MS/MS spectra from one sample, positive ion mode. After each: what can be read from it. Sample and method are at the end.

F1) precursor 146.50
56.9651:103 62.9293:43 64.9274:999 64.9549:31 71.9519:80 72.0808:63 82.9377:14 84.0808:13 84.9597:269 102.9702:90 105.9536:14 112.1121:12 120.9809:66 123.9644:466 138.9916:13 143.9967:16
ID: Likely inorganic or metal-containing ion. (p = 0.80). Eluted at 34.4 min.

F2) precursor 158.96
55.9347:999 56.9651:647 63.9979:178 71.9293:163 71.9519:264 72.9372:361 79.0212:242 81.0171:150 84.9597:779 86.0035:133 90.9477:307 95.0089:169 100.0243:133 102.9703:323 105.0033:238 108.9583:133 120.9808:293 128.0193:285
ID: Likely inorganic or metal-containing ion. (p = 0.80). Eluted at 34.4 min.

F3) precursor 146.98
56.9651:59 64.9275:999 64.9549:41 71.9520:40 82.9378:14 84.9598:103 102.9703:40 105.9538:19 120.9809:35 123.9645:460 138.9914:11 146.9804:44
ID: Likely inorganic or metal-containing ion. (p = 0.80). Eluted at 34.5 min.

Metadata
Instrument: Q Exactive
Method: MS/MS fragmentation, positive mode
Run type: standard
Material: metabolite standard mixture 3 (sugars, organic acids, phosphates, nucleotides)
Dataset: Glasgow Polyomics Metabolite Standards (mainly amino acid, sugar, nucleotide, and TCA cycle metabolism) measured with pHILIC and HILIC gradients
Tags: Metabolite Standards, Reference Compounds, Amino acids, Sugars, TCA cycle intermediates, pHILIC
